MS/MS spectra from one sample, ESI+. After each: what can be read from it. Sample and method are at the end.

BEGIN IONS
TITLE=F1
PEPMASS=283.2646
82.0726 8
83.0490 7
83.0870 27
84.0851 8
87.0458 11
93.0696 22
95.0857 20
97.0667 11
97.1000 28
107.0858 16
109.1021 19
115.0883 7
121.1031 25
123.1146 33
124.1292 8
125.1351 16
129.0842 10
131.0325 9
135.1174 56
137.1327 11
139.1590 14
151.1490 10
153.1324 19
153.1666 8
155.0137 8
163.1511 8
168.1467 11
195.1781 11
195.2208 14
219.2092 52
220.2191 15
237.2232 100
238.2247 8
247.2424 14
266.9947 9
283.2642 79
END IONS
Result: Probably FA 16:1 ethyl ester, C18H34O2, as [M+H]+. Retention 412 s.
Peaks: 83.0490 C5H7O+ | 83.0870 C6H11+ | 87.0458 C4H7O2+ loss of C14H28 | 93.0696 C7H9+ loss of C11H26O2 | 95.0857 C7H11+ loss of C11H24O2 | 97.0667 C6H9O+ loss of C12H26O | 97.1000 C7H13+ loss of C11H22O2 | 107.0858 C8H11+ loss of C10H24O2 | 109.1021 C8H13+ loss of C10H22O2 | 121.1031 C9H13+ loss of C9H22O2 | 135.1174 C10H15+ loss of C8H20O2 | 137.1327 C10H17+ loss of C8H18O2 | 151.1490 C11H19+ loss of C7H16O2 | 219.2092 C16H27+ loss of C2H8O2 | 237.2232 C16H29O+ loss of C2H6O | 247.2424 C18H31+ loss of 2 H2O | 283.2642 C18H35O2+ precursor

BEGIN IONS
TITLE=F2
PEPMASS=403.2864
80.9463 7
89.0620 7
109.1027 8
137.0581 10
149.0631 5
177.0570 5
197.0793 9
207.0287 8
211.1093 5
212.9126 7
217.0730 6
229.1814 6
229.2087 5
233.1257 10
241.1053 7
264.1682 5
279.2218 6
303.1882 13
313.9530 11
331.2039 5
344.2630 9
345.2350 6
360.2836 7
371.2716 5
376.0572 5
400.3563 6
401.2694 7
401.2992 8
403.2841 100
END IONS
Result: Best ion formula, uncertain: C23H40NaO4+. Another ion of the same compound would help confirm this. Retention 412 s.

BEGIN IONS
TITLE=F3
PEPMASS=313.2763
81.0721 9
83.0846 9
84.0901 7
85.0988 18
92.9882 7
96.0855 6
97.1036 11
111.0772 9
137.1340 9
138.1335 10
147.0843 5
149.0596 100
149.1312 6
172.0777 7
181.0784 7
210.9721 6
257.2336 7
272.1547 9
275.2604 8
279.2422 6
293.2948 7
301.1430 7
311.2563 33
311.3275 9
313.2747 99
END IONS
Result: Best ion formula, uncertain: C19H37O3+. A better scan would help confirm this. Retention 414 s.

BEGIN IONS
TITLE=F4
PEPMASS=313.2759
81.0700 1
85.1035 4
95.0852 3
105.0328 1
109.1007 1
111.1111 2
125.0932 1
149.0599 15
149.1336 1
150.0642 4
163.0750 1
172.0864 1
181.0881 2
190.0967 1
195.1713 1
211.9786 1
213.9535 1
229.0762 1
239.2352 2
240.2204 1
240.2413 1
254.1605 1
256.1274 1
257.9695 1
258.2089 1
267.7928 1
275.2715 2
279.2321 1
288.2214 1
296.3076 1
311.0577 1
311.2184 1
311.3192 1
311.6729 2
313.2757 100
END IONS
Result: Best ion formula, uncertain: C19H37O3+. A better scan would help confirm this. Retention 415 s.

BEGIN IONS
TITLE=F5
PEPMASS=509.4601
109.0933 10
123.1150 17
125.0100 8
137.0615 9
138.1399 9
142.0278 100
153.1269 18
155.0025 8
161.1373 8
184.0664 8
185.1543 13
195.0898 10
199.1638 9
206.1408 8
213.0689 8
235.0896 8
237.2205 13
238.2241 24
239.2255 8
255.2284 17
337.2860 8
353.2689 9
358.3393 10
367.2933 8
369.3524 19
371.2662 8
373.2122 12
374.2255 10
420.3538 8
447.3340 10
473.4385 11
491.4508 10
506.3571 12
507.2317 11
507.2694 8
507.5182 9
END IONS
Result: Composition C32H61O4+; not identified further. A better scan would help confirm this. Some main peaks are unassigned, so the spectrum may be mixed. Retention 419 s.

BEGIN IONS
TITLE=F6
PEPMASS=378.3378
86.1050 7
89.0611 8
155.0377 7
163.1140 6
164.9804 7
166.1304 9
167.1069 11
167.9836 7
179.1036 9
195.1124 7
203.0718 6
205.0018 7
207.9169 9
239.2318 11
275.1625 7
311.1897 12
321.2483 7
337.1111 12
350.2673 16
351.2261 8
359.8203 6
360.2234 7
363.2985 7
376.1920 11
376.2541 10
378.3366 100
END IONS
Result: Best ion formula, uncertain: C22H45NNaO2+. Another ion of the same compound would help confirm this. Retention 420 s.

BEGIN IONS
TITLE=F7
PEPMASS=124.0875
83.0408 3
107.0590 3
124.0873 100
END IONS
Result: Best ion formula, uncertain: C6H10N3+. A better scan would help confirm this. Retention 421 s.

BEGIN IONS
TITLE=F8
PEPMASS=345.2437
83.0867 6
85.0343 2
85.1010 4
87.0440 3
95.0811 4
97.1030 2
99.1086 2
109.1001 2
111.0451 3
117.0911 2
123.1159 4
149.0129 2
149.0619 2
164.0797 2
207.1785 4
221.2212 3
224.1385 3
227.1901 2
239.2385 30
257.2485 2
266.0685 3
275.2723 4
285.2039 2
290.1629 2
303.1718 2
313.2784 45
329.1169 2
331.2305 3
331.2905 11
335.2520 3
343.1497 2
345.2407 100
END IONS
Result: Best ion formula, uncertain: C20H34NaO3+. Another ion of the same compound would help confirm this. Retention 422 s.

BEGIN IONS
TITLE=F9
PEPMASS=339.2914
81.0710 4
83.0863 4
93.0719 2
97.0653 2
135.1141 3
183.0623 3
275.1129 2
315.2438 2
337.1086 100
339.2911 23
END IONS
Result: Best ion formula, uncertain: C21H39O3+. A better scan would help confirm this. Some main peaks are unassigned, so the spectrum may be mixed. Retention 423 s.

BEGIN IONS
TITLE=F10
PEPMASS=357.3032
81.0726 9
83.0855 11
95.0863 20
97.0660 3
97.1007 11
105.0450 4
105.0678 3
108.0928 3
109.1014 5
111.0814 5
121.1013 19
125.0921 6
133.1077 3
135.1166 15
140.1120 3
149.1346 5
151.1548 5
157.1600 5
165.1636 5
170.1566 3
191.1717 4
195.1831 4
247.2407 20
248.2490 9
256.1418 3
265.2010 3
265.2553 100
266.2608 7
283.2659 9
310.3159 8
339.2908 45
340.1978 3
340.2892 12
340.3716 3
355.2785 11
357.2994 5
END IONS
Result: Ion C21H41O4+, likely [M+H]+ of C21H40O4; structure open. Likely class: Glycerolipids. Retention 424 s.
Peaks: 83.0855 C6H11+ | 95.0863 C7H11+ | 97.1007 C7H13+ | 109.1014 C8H13+ | 111.0814 C7H11O+ | 121.1013 C9H13+ | 135.1166 C10H15+ | 149.1346 C11H17+ | 157.1600 C10H21O+ | 165.1636 C12H21+ loss of C9H20O4 | 247.2407 C18H31+ loss of C3H10O4 | 265.2553 C18H33O+ loss of C3H8O3 | 283.2659 C18H35O2+ loss of C3H6O2 | 339.2908 C21H39O3+ loss of H2O | 357.2994 C21H41O4+ precursor

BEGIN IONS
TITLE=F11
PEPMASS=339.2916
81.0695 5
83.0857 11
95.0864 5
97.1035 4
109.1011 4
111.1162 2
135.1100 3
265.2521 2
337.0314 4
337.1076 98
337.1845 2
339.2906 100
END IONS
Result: Best ion formula, uncertain: C21H39O3+. A better scan would help confirm this. Retention 425 s.

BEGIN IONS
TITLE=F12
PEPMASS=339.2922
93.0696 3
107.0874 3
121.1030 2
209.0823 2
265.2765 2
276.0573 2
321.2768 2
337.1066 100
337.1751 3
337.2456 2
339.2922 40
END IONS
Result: Composition C21H39O3+; not identified further. A better scan would help confirm this. Some main peaks are unassigned, so the spectrum may be mixed. Retention 426 s.

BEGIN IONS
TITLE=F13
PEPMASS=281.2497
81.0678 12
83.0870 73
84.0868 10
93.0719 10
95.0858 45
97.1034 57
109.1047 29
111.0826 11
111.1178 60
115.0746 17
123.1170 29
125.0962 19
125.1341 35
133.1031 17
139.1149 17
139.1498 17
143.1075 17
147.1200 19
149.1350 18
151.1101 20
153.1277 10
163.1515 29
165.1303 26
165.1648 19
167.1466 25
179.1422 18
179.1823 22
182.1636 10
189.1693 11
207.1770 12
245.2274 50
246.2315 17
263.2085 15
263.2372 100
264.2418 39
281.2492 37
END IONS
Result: Tentatively the lipid FA 18:2 (C18H32O2, [M+H]+). Retention 427 s.
Peaks: 83.0870 C6H11+ loss of C12H22O2 | 93.0719 C7H9+ loss of C11H24O2 | 95.0858 C7H11+ loss of C11H22O2 | 97.1034 C7H13+ loss of C11H20O2 | 111.0826 C7H11O+ loss of C11H22O | 111.1178 C8H15+ loss of C10H18O2 | 115.0746 C6H11O2+ loss of C12H22 | 123.1170 C9H15+ loss of C9H18O2 | 125.0962 C8H13O+ loss of C10H20O | 125.1341 C9H17+ loss of C9H16O2 | 133.1031 C10H13+ loss of C8H20O2 | 139.1498 C10H19+ loss of C8H14O2 | 143.1075 C8H15O2+ loss of C10H18 | 149.1350 C11H17+ loss of C7H16O2 | 153.1277 C10H17O+ loss of C8H16O | 165.1648 C12H21+ loss of C6H12O2 | 179.1422 C12H19O+ loss of C6H14O | 179.1823 C13H23+ loss of C5H10O2 | 207.1770 C14H23O+ loss of C4H10O | 245.2274 C18H29+ loss of 2 H2O | 263.2372 C18H31O+ loss of H2O | 281.2492 C18H33O2+ precursor

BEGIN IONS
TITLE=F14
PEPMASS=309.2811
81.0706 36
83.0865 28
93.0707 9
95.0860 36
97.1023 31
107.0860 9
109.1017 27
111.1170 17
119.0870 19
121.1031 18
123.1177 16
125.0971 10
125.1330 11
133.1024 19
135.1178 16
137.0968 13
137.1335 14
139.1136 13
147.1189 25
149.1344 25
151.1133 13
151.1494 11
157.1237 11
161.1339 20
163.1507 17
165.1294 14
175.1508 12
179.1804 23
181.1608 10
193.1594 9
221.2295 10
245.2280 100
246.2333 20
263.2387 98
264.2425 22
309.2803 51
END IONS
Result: Tentatively the lipid FA 18:2 ethyl ester (C20H36O2, [M+H]+). Retention 428 s.
Peaks: 81.0706 C6H9+ | 83.0865 C6H11+ | 93.0707 C7H9+ | 95.0860 C7H11+ | 97.1023 C7H13+ | 107.0860 C8H11+ | 109.1017 C8H13+ | 111.1170 C8H15+ loss of C12H22O2 | 119.0870 C9H11+ loss of C11H26O2 | 121.1031 C9H13+ loss of C11H24O2 | 123.1177 C9H15+ loss of C11H22O2 | 125.0971 C8H13O+ loss of C12H24O | 125.1330 C9H17+ loss of C11H20O2 | 133.1024 C10H13+ loss of C10H24O2 | 135.1178 C10H15+ loss of C10H22O2 | 137.0968 C9H13O+ loss of C11H24O | 137.1335 C10H17+ loss of C10H20O2 | 139.1136 C9H15O+ loss of C11H22O | 147.1189 C11H15+ loss of C9H22O2 | 149.1344 C11H17+ loss of C9H20O2 | 151.1133 C10H15O+ loss of C10H22O | 151.1494 C11H19+ loss of C9H18O2 | 157.1237 C9H17O2+ loss of C11H20 | 161.1339 C12H17+ loss of C8H20O2 | 163.1507 C12H19+ loss of C8H18O2 | 165.1294 C11H17O+ loss of C9H20O | 179.1804 C13H23+ loss of C7H14O2 | 181.1608 C12H21O+ loss of C8H16O | 193.1594 C13H21O+ loss of C7H16O | 221.2295 C16H29+ loss of C4H8O2 | 245.2280 C18H29+ loss of C2H8O2 | 263.2387 C18H31O+ loss of C2H6O | 309.2803 C20H37O2+ precursor

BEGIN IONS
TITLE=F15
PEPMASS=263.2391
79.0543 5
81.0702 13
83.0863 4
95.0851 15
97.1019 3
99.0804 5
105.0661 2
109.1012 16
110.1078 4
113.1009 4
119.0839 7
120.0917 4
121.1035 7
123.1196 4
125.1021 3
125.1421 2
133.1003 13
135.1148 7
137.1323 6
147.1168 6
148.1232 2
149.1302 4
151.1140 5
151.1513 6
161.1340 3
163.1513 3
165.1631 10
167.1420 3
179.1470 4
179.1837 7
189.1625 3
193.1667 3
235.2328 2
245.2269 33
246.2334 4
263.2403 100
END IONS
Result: Ion C18H31O+, likely [M+H-H2O]+ of C18H32O2; structure open. Retention 428 s.
Peaks: 79.0543 C6H7+ loss of C12H24O | 81.0702 C6H9+ loss of C12H22O | 83.0863 C6H11+ loss of C12H20O | 95.0851 C7H11+ loss of C11H20O | 97.1019 C7H13+ loss of C11H18O | 99.0804 C6H11O+ loss of C12H20 | 109.1012 C8H13+ loss of C10H18O | 121.1035 C9H13+ loss of C9H18O | 133.1003 C10H13+ loss of C8H18O | 137.1323 C10H17+ loss of C8H14O | 147.1168 C11H15+ loss of C7H16O | 151.1140 C10H15O+ loss of C8H16 | 161.1340 C12H17+ loss of C6H14O | 165.1631 C12H21+ loss of C6H10O | 167.1420 C11H19O+ loss of C7H12 | 189.1625 C14H21+ loss of C4H10O | 245.2269 C18H29+ loss of H2O | 263.2403 C18H31O+ precursor

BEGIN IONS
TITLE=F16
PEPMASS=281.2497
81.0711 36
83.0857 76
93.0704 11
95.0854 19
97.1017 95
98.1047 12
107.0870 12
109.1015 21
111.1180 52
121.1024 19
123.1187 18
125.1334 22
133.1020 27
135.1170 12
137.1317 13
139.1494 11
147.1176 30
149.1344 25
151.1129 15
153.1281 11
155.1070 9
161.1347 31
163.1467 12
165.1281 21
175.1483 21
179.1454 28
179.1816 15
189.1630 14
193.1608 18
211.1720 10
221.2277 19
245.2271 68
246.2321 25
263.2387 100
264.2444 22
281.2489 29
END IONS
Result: Tentatively the lipid FA 18:2 (C18H32O2, [M+H]+). Retention 429 s.
Peaks: 81.0711 C6H9+ | 83.0857 C6H11+ loss of C12H22O2 | 93.0704 C7H9+ loss of C11H24O2 | 95.0854 C7H11+ loss of C11H22O2 | 97.1017 C7H13+ loss of C11H20O2 | 107.0870 C8H11+ loss of C10H22O2 | 109.1015 C8H13+ loss of C10H20O2 | 111.1180 C8H15+ loss of C10H18O2 | 121.1024 C9H13+ loss of C9H20O2 | 123.1187 C9H15+ loss of C9H18O2 | 125.1334 C9H17+ loss of C9H16O2 | 133.1020 C10H13+ loss of C8H20O2 | 135.1170 C10H15+ loss of C8H18O2 | 137.1317 C10H17+ loss of C8H16O2 | 139.1494 C10H19+ loss of C8H14O2 | 147.1176 C11H15+ loss of C7H18O2 | 149.1344 C11H17+ loss of C7H16O2 | 151.1129 C10H15O+ loss of C8H18O | 153.1281 C10H17O+ loss of C8H16O | 155.1070 C9H15O2+ loss of C9H18 | 165.1281 C11H17O+ loss of C7H16O | 179.1454 C12H19O+ loss of C6H14O | 179.1816 C13H23+ loss of C5H10O2 | 193.1608 C13H21O+ loss of C5H12O | 211.1720 C13H23O2+ loss of C5H10 | 221.2277 C16H29+ loss of C2H4O2 | 245.2271 C18H29+ loss of 2 H2O | 263.2387 C18H31O+ loss of H2O | 281.2489 C18H33O2+ precursor

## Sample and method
Organism or sample type: Homo sapiens
Mass spectrometer: impact
Study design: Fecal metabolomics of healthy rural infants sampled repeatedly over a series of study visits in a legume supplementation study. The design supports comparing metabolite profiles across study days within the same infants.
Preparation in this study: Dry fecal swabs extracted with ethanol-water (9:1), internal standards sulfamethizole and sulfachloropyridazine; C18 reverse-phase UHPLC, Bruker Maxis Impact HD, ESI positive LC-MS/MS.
Run details: material: feces; extract: ethanol-water (9:1); time: day 18; method: C18 reverse phase, ESI positive, Maxis Impact HD; clinical group: healthy
Data set: Malawi Legume Study
Keywords: Stool, metabolomics
